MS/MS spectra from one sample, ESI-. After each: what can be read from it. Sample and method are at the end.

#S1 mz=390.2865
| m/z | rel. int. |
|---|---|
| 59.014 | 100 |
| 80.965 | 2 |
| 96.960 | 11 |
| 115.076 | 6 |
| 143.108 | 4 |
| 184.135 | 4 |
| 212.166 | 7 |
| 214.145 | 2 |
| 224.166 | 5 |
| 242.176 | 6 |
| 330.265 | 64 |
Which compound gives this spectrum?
Ion formula probably C20H40NO6-. Confidence 0.68. Collision energy 27.5.
Annotated peaks: m/z 330.265 C18H36NO4- | m/z 242.176 C13H24NO3- | m/z 212.166 C12H22NO2- | m/z 184.135 C10H18NO2- | m/z 143.108 C8H15O2- | m/z 115.076 C6H11O2- | m/z 59.014 C2H3O2-

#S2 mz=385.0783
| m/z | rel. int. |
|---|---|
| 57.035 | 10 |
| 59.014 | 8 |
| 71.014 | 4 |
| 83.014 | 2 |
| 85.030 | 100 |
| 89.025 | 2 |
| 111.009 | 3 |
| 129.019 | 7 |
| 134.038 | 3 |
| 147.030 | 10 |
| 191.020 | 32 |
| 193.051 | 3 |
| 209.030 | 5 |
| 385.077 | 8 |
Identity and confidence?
[M-H]- of C16H18O11, probably O-Feruloylgalactaric acid, COc1cc(C=CC(=O)OC(C(=O)O)C(O)C(O)C(O)C(=O)O)ccc1O. Confidence 0.82. Collision energy 27.5.
Annotated peaks: m/z 385.077 C16H17O11- (precursor) | m/z 209.030 C6H9O8- (*OC(C(=O)O)C(O)C(O)C(O)C(=O)O) | m/z 191.020 C6H7O7- (*C(C(=O)O)C(O)C(O)C(O)C(=O)O) | m/z 147.030 C5H7O5- | m/z 129.019 C5H5O4- | m/z 85.030 C4H5O2- | m/z 59.014 C2H3O2- acetate or sugar cross-ring ion | m/z 57.035 C3H5O-
Chance of each structure for C16H18O11 [M-H]-: O-Feruloylgalactaric acid, COc1cc(C=CC(=O)OC(C(=O)O)C(O)C(O)C(O)C(=O)O)ccc1O: 0.82 | other: 0.18

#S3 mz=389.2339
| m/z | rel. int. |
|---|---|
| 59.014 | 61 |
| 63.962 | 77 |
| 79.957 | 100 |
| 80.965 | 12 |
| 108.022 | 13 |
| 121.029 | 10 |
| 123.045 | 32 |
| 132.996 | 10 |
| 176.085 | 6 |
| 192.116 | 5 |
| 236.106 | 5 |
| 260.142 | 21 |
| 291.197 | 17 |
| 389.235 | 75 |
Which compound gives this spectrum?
Ion formula probably C23H33O5-. Collision energy 27.5.

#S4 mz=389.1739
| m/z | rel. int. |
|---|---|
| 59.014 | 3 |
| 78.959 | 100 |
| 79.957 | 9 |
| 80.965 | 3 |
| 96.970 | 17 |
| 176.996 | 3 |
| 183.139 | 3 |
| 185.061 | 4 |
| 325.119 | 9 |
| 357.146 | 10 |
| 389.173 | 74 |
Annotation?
Ion formula probably C18H30O7P-. Confidence 0.61. Collision energy 27.5.
Annotated peaks: m/z 389.173 C18H30O7P- (precursor) | m/z 185.061 C12H9O2- | m/z 96.970 H2O4P- | m/z 78.959 O3P-

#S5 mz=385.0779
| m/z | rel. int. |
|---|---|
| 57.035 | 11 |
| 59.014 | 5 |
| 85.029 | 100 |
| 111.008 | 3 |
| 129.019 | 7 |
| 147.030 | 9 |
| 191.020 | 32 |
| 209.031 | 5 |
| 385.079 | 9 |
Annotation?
[M-H]- of C16H18O11, probably O-Feruloylgalactaric acid, COc1cc(C=CC(=O)OC(C(=O)O)C(O)C(O)C(O)C(=O)O)ccc1O. Class: Organooxygen compounds. Confidence 0.82. Collision energy 27.5.
Annotated peaks: m/z 385.079 C16H17O11- (precursor) | m/z 209.031 C6H9O8- (*OC(C(=O)O)C(O)C(O)C(O)C(=O)O) | m/z 191.020 C6H7O7- (*C(C(=O)O)C(O)C(O)C(O)C(=O)O) | m/z 147.030 C5H7O5- | m/z 129.019 C5H5O4- | m/z 85.029 C4H5O2- | m/z 59.014 C2H3O2- acetate or sugar cross-ring ion | m/z 57.035 C3H5O-
Chance of each structure for C16H18O11 [M-H]-: O-Feruloylgalactaric acid, COc1cc(C=CC(=O)OC(C(=O)O)C(O)C(O)C(O)C(=O)O)ccc1O: 0.82 | other: 0.18

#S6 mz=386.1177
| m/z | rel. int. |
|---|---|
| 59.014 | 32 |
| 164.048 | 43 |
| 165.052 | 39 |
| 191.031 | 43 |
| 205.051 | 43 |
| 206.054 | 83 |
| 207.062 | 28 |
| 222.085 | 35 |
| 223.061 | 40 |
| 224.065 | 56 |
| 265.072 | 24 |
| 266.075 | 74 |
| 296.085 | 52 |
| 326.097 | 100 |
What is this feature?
Neutral losses: C2H4O2 to 326.097, C6H10O5 to 224.065, C6H12O6 to 206.054. By mass alone: 59.014 C2H3O2-. Collision energy 27.5.

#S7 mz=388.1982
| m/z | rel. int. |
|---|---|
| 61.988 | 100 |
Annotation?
Ion formula probably C18H30NO8-. Confidence 0.70. Collision energy 27.5.

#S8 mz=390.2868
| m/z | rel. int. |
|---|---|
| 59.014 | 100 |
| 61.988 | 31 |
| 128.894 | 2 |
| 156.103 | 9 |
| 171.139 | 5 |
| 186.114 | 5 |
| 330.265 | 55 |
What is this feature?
Ion formula probably C20H40NO6-. Confidence 0.68. Collision energy 27.5.
Annotated peaks: m/z 330.265 C18H36NO4- | m/z 186.114 C9H16NO3- | m/z 171.139 C10H19O2- | m/z 156.103 C8H14NO2- | m/z 59.014 C2H3O2-

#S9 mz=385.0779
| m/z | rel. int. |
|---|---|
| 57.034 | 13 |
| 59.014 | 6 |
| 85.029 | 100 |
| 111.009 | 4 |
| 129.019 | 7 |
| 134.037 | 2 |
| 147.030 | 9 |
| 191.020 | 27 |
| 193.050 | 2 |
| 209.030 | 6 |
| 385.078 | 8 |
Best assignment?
[M-H]- of C16H18O11, probably O-Feruloylgalactaric acid, COc1cc(C=CC(=O)OC(C(=O)O)C(O)C(O)C(O)C(=O)O)ccc1O. Class: Organooxygen compounds. Confidence 0.82. Collision energy 27.5.
Annotated peaks: m/z 385.078 C16H17O11- (precursor) | m/z 209.030 C6H9O8- (*OC(C(=O)O)C(O)C(O)C(O)C(=O)O) | m/z 191.020 C6H7O7- (*C(C(=O)O)C(O)C(O)C(O)C(=O)O) | m/z 147.030 C5H7O5- | m/z 129.019 C5H5O4- | m/z 85.029 C4H5O2- | m/z 59.014 C2H3O2- acetate or sugar cross-ring ion | m/z 57.034 C3H5O-
Chance of each structure for C16H18O11 [M-H]-: O-Feruloylgalactaric acid, COc1cc(C=CC(=O)OC(C(=O)O)C(O)C(O)C(O)C(=O)O)ccc1O: 0.82 | other: 0.18

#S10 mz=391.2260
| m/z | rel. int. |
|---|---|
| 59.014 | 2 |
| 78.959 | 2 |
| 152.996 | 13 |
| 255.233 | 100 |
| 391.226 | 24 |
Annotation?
C19H36O6P-; most likely C19H37O6P as [M-H]-. No structure assigned. Class: Glycerophospholipids. Confidence 0.83. Collision energy 27.5.
Annotated peaks: m/z 391.226 C19H36O6P- (precursor) | m/z 255.233 C16H31O2- | m/z 152.996 C3H6O5P-
Chance of each structure for C19H37O6P [M-H]-: CPA(16:0/0:0), CCCCCCCCCCCCCCCC(=O)OCC1COP(=O)(O)O1: 0.48 | other: 0.52

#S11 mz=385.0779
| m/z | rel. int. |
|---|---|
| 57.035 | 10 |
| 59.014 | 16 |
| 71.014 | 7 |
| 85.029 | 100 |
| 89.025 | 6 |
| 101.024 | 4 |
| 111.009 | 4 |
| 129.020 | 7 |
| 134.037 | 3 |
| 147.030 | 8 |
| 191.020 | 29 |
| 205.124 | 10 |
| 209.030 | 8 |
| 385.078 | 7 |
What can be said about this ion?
[M-H]- of C16H18O11, probably O-Feruloylgalactaric acid, COc1cc(C=CC(=O)OC(C(=O)O)C(O)C(O)C(O)C(=O)O)ccc1O. Class: Organooxygen compounds. Confidence 0.81. Collision energy 27.5.
Annotated peaks: m/z 385.078 C16H17O11- (precursor) | m/z 209.030 C6H9O8- (*OC(C(=O)O)C(O)C(O)C(O)C(=O)O) | m/z 191.020 C6H7O7- (*C(C(=O)O)C(O)C(O)C(O)C(=O)O) | m/z 147.030 C5H7O5- | m/z 129.020 C5H5O4- | m/z 89.025 C3H5O3- | m/z 85.029 C4H5O2- | m/z 71.014 C3H3O2- | m/z 59.014 C2H3O2- acetate or sugar cross-ring ion | m/z 57.035 C3H5O-
Chance of each structure for C16H18O11 [M-H]-: O-Feruloylgalactaric acid, COc1cc(C=CC(=O)OC(C(=O)O)C(O)C(O)C(O)C(=O)O)ccc1O: 0.81 | other: 0.19

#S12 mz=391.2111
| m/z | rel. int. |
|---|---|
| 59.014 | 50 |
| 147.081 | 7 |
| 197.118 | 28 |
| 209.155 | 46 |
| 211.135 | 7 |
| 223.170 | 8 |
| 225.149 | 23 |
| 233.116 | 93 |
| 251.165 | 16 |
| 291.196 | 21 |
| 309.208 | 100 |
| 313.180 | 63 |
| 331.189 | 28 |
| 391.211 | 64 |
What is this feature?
Neutral losses: C2H4O2 to 331.189. By mass alone: 59.014 C2H3O2-. Collision energy 27.5.

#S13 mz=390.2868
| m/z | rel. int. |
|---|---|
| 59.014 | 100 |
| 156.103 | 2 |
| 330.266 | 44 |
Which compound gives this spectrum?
Ion formula probably C20H40NO6-. Confidence 0.68. Collision energy 27.5.
Annotated peaks: m/z 330.266 C18H36NO4- | m/z 59.014 C2H3O2-

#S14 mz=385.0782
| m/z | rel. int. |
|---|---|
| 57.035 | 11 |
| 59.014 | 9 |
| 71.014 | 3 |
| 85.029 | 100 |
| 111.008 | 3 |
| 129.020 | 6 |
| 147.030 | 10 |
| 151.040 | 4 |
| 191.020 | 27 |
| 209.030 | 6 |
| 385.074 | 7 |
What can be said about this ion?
[M-H]- of C16H18O11, probably O-Feruloylgalactaric acid, COc1cc(C=CC(=O)OC(C(=O)O)C(O)C(O)C(O)C(=O)O)ccc1O. Class: Organooxygen compounds. Confidence 0.82. Collision energy 27.5.
Annotated peaks: m/z 385.074 C16H17O11- (precursor) | m/z 209.030 C6H9O8- (*OC(C(=O)O)C(O)C(O)C(O)C(=O)O) | m/z 191.020 C6H7O7- (*C(C(=O)O)C(O)C(O)C(O)C(=O)O) | m/z 147.030 C5H7O5- | m/z 129.020 C5H5O4- | m/z 85.029 C4H5O2- | m/z 59.014 C2H3O2- acetate or sugar cross-ring ion | m/z 57.035 C3H5O-
Chance of each structure for C16H18O11 [M-H]-: O-Feruloylgalactaric acid, COc1cc(C=CC(=O)OC(C(=O)O)C(O)C(O)C(O)C(=O)O)ccc1O: 0.82 | other: 0.18

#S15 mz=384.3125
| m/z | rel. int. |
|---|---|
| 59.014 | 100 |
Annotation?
C22H42NO4-; most likely C22H43NO4 as [M-H]-. No structure assigned. Confidence 0.78. Collision energy 27.5.
Annotated peaks: m/z 59.014 C2H3O2-
Chance of each structure for C22H43NO4 [M-H]-: [(2R,3S)-2-acetamido-1-hydroxyoctadecan-3-yl] acetate, CCCCCCCCCCCCCCCC(OC(C)=O)C(CO)NC(C)=O: 0.15 | 1,2-diacetylsphingosine, CCCCCCCCCCCCCCCC(O)C(COC(C)=O)NC(C)=O: 0.06 | other: 0.79

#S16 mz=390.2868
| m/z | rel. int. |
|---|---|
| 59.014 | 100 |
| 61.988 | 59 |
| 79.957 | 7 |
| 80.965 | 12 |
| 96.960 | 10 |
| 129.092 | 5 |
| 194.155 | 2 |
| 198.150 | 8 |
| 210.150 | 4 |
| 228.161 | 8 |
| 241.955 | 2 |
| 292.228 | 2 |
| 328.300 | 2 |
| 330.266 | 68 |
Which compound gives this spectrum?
Ion formula probably C20H40NO6-. Confidence 0.68. Collision energy 27.5.
Annotated peaks: m/z 330.266 C18H36NO4- | m/z 228.161 C12H22NO3- | m/z 198.150 C11H20NO2- | m/z 129.092 C7H13O2- | m/z 59.014 C2H3O2-

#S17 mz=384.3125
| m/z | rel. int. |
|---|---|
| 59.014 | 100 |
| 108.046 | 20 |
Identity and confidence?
C22H42NO4-; most likely C22H43NO4 as [M-H]-. No structure assigned. Confidence 0.77. Collision energy 27.5.
Annotated peaks: m/z 108.046 C6H6NO- | m/z 59.014 C2H3O2-
Chance of each structure for C22H43NO4 [M-H]-: [(2R,3S)-2-acetamido-1-hydroxyoctadecan-3-yl] acetate, CCCCCCCCCCCCCCCC(OC(C)=O)C(CO)NC(C)=O: 0.15 | 1,2-diacetylsphingosine, CCCCCCCCCCCCCCCC(O)C(COC(C)=O)NC(C)=O: 0.05 | other: 0.80

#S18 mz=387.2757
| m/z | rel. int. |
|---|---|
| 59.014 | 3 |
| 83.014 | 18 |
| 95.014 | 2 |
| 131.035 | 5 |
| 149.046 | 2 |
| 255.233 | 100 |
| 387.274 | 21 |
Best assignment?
C21H39O6-; most likely C21H40O6 as [M-H]-. No structure assigned. Confidence 0.85. Collision energy 27.5.
Annotated peaks: m/z 387.274 C21H39O6- (precursor) | m/z 255.233 C16H31O2- | m/z 131.035 C5H7O4- | m/z 83.014 C4H3O2-

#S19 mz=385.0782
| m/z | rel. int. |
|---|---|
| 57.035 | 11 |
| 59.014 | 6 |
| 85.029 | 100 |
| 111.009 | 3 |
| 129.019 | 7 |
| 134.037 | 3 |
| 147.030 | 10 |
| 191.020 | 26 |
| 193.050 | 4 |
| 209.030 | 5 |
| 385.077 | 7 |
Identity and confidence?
[M-H]- of C16H18O11, probably O-Feruloylgalactaric acid, COc1cc(C=CC(=O)OC(C(=O)O)C(O)C(O)C(O)C(=O)O)ccc1O. Class: Organooxygen compounds. Confidence 0.82. Collision energy 27.5.
Annotated peaks: m/z 385.077 C16H17O11- (precursor) | m/z 209.030 C6H9O8- (*OC(C(=O)O)C(O)C(O)C(O)C(=O)O) | m/z 193.050 C10H9O4- (*OC(=O)C=Cc1ccc(O)c(OC)c1) | m/z 191.020 C6H7O7- (*C(C(=O)O)C(O)C(O)C(O)C(=O)O) | m/z 147.030 C5H7O5- | m/z 129.019 C5H5O4- | m/z 85.029 C4H5O2- | m/z 59.014 C2H3O2- acetate or sugar cross-ring ion | m/z 57.035 C3H5O-
Chance of each structure for C16H18O11 [M-H]-: O-Feruloylgalactaric acid, COc1cc(C=CC(=O)OC(C(=O)O)C(O)C(O)C(O)C(=O)O)ccc1O: 0.82 | other: 0.18

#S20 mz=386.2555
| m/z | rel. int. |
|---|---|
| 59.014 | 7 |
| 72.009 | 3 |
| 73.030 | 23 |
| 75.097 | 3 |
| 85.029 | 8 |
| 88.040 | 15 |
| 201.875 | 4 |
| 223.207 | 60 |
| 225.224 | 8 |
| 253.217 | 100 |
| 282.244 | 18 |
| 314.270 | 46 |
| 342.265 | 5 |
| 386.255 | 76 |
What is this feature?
Ranked ion formulas (unconfirmed): C20H36NO6- (score 0.78, explains 88%). The first would be C20H37NO6 as [M-H]-. If C20H36NO6-: assigned ions: 342.265 C19H36NO4-, 314.270 C18H36NO3-, 282.244 C17H32NO2-, 253.217 C16H29O2-, 223.207 C15H27O-, 88.040 C3H6NO2-, 85.029 C4H5O2-, 73.030 C3H5O2-, 59.014 C2H3O2-. Collision energy 27.5.

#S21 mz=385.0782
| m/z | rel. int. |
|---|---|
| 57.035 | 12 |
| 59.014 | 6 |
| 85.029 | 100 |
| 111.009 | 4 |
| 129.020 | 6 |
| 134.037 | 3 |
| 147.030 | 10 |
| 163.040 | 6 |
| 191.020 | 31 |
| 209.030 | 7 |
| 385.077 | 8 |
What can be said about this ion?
[M-H]- of C16H18O11, probably O-Feruloylgalactaric acid, COc1cc(C=CC(=O)OC(C(=O)O)C(O)C(O)C(O)C(=O)O)ccc1O. Class: Organooxygen compounds. Confidence 0.82. Collision energy 27.5.
Annotated peaks: m/z 385.077 C16H17O11- (precursor) | m/z 209.030 C6H9O8- (*OC(C(=O)O)C(O)C(O)C(O)C(=O)O) | m/z 191.020 C6H7O7- (*C(C(=O)O)C(O)C(O)C(O)C(=O)O) | m/z 163.040 C9H7O3- coumarate | m/z 147.030 C5H7O5- | m/z 129.020 C5H5O4- | m/z 85.029 C4H5O2- | m/z 59.014 C2H3O2- acetate or sugar cross-ring ion | m/z 57.035 C3H5O-
Chance of each structure for C16H18O11 [M-H]-: O-Feruloylgalactaric acid, COc1cc(C=CC(=O)OC(C(=O)O)C(O)C(O)C(O)C(=O)O)ccc1O: 0.82 | other: 0.18

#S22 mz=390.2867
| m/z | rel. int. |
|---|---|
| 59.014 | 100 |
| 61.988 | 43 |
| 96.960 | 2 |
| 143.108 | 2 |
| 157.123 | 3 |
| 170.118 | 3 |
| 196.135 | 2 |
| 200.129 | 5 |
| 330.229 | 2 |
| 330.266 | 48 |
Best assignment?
Ion formula probably C20H40NO6-. Confidence 0.68. Collision energy 27.5.
Annotated peaks: m/z 330.266 C18H36NO4- | m/z 200.129 C10H18NO3- | m/z 59.014 C2H3O2-

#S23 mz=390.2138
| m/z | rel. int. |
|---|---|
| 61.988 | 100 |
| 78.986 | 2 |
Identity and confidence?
Ion formula probably C18H32NO8-. Confidence 0.50. Collision energy 27.5.

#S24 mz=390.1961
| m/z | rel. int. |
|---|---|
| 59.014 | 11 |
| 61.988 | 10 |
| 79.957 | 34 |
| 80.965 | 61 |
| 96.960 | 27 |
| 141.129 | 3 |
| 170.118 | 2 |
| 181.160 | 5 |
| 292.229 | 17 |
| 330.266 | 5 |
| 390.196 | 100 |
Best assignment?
Ranked ion formulas (unconfirmed): C18H32NO6S- (score 0.77, explains 93%). If C18H32NO6S-: peaks explained: 292.229 C18H30NO2-, 181.160 C12H21O-, 141.129 C9H17O-, 96.960 HO4S-, 80.965 HO3S-, 59.014 C2H3O2-. Collision energy 27.5.

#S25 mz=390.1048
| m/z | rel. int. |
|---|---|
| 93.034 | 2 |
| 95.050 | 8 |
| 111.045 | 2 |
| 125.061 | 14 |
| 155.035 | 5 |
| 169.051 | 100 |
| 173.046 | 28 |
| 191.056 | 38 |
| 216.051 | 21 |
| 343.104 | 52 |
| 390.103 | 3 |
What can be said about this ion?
Ranked ion formulas (unconfirmed): C15H20NO11- (score 0.82, explains 93%); C16H24NO6S2- (score 0.13, explains 93%). If C15H20NO11-: assigned ions: 216.051 C8H10NO6-, 191.056 C7H11O6-, 173.046 C7H9O5-, 169.051 C8H9O4-, 155.035 C7H7O4-, 125.061 C7H9O2-, 95.050 C6H7O-. Collision energy 27.5.

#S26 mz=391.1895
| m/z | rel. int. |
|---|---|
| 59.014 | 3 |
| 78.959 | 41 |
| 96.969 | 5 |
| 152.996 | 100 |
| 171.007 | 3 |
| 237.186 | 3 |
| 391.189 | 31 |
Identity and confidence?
Ion formula probably C18H32O7P-. Confidence 0.52. Collision energy 27.5.
Annotated peaks: m/z 391.189 C18H32O7P- (precursor) | m/z 152.996 C3H6O5P- | m/z 96.969 H2O4P- | m/z 78.959 O3P-

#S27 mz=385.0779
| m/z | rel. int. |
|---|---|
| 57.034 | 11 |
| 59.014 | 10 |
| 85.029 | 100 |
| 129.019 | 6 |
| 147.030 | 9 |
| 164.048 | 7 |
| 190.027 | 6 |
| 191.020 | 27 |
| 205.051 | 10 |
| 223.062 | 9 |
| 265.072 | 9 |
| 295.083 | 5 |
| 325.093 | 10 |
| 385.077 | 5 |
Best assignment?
[M-H]- of C16H18O11, probably O-Feruloylgalactaric acid, COc1cc(C=CC(=O)OC(C(=O)O)C(O)C(O)C(O)C(=O)O)ccc1O. Class: Organooxygen compounds. Confidence 0.79. Collision energy 27.5.
Annotated peaks: m/z 385.077 C16H17O11- (precursor) | m/z 295.083 C14H15O7- | m/z 265.072 C13H13O6- | m/z 223.062 C11H11O5- | m/z 205.051 C11H9O4- | m/z 191.020 C6H7O7- (*C(C(=O)O)C(O)C(O)C(O)C(=O)O) | m/z 147.030 C5H7O5- | m/z 129.019 C5H5O4- | m/z 85.029 C4H5O2- | m/z 59.014 C2H3O2- acetate or sugar cross-ring ion | m/z 57.034 C3H5O-
Chance of each structure for C16H18O11 [M-H]-: O-Feruloylgalactaric acid, COc1cc(C=CC(=O)OC(C(=O)O)C(O)C(O)C(O)C(=O)O)ccc1O: 0.79 | other: 0.21

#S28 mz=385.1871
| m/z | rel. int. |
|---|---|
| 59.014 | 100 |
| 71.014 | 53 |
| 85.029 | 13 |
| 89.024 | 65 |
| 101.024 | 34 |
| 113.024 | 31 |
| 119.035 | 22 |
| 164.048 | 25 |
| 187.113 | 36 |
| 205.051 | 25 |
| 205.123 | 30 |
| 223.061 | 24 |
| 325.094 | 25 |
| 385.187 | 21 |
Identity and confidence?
C19H29O8-; most likely C19H30O8 as [M-H]-. No structure assigned. Confidence 0.78. Collision energy 27.5.
Annotated peaks: m/z 385.187 C19H29O8- (precursor) | m/z 223.061 C11H11O5- | m/z 205.123 C13H17O2- | m/z 205.051 C11H9O4- | m/z 187.113 C13H15O- | m/z 164.048 C9H8O3-• | m/z 119.035 C4H7O4- | m/z 113.024 C5H5O3- | m/z 101.024 C4H5O3- | m/z 89.024 C3H5O3- | m/z 85.029 C4H5O2- | m/z 71.014 C3H3O2- | m/z 59.014 C2H3O2-

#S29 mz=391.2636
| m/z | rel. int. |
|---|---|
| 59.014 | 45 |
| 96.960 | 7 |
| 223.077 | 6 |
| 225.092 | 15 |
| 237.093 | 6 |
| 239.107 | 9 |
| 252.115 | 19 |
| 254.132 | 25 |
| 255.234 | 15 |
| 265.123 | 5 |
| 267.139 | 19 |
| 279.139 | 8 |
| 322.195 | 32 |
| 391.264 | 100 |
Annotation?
Ranked ion formulas (unconfirmed): C27H35O2- (score 0.80, explains 82%); C19H39N2O4S- (score 0.16, explains 93%). The first would be C27H36O2 as [M-H]-. If C27H35O2-: fragments: 279.139 C19H19O2-, 267.139 C18H19O2-, 265.123 C18H17O2-, 239.107 C16H15O2-, 237.093 C16H13O2-, 225.092 C15H13O2-, 223.077 C15H11O2-, 59.014 C2H3O2-. Collision energy 27.5.

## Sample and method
Study organism: Coptis chinensis
MS platform: Q Exactive
Data set: Reference metabolome of Coptis chinensis, several tissues, redundant spectra removed
